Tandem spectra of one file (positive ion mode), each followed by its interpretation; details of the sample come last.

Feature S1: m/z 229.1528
m/z 69.0699,57 [C5H9+]; 70.0661,999 [C4H8N+]; 72.0816,93 [C4H10N+]; 84.0449,188 [C4H6NO+]; 84.0823,301; 85.0404,82 [C3H5N2O+]; 86.0967,696 [C5H12N+]; 88.9067,47; 98.0603,61 [C5H8NO+]; 100.0762,47 [C5H10NO+]; 112.0898,86; 113.0335,109 [C4H5N2O2+]; 113.1070,104 [C6H13N2+]; 116.0707,78 [C5H10NO2+]; 120.0881,65; 126.0108,54; 128.0517,51; 129.1012,145 [C6H13N2O+]; 141.1011,323 [C7H13N2O+]; 145.9741,84; 147.1195,66; 148.0854,52; 151.0854,60 [C8H11N2O+]; 178.0443,51; 181.0951,88; 182.1283,50; 184.1115,56; 229.1510,72
Ion formula probably C11H21N2O3+. Class: Carboxylic acids and derivatives. RT = 42 s

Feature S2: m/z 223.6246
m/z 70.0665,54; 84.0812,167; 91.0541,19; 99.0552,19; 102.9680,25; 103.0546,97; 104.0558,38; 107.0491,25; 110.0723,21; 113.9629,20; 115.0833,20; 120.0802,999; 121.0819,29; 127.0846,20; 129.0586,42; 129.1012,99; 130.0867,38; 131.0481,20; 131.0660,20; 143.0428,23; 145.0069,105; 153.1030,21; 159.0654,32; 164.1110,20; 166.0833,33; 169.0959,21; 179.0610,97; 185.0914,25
No confident match or formula. RT = 53 s

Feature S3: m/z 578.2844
m/z 70.0657,192 [C4H8N+]; 110.0717,199 [C5H8N3+]; 120.0482,269 [C4H10NOS+]; 120.0816,184 [C8H10N+]; 155.0905,177; 175.1055,203; 185.0911,296 [C8H13N2O3+]; 203.1014,222 [C8H15N2O4+]; 215.1378,175 [C10H19N2O3+]; 217.1171,647 [C9H17N2O4+]; 229.1530,999 [C11H21N2O3+]; 230.1589,169; 235.1180,375; 244.1299,181; 266.1237,322; 268.1306,168; 312.1912,256 [C15H26N3O4+]; 314.1700,910; 315.1510,193; 332.1273,344 [C13H22N3O5S+]; 350.1362,347 [C13H24N3O6S+]; 363.1780,352; 376.1869,405; 419.7198,190; 429.2155,208; 514.2866,195; 573.3187,174; 576.2886,230
Ion formula probably C24H44N5O9S+. The call may need more than this one scan. RT = 137 s

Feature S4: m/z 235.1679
m/z 112.0851,72; 116.0392,61; 119.0499,62 [C8H7O+]; 121.0354,59; 123.0110,70; 123.0430,171 [C7H7O2+]; 132.0898,72; 144.9679,51; 153.0072,61; 163.0732,131; 179.1074,607 [C11H15O2+]; 180.1082,128; 219.1325,67; 235.1686,999 [C15H23O2+ (precursor)]
C15H23O2+; most likely C15H22O2 as [M+H]+. No structure assigned. A better scan would help confirm this. RT = 405 s

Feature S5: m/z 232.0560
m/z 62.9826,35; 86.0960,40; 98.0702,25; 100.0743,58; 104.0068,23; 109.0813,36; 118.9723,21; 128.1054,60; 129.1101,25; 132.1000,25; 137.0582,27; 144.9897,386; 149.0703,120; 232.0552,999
Tentative formulas, best first: C8H14N3OS2+ (71% of fragment height). RT = 755 s

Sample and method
Acquired on: impact
Time: 72 h
Run type: medium control
Medium: LB
Setting: static 24-well plate, 37 C
Project: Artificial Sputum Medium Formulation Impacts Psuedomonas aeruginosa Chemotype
Keywords: artificial sputum medium, ASM, Biofilm
MassIVE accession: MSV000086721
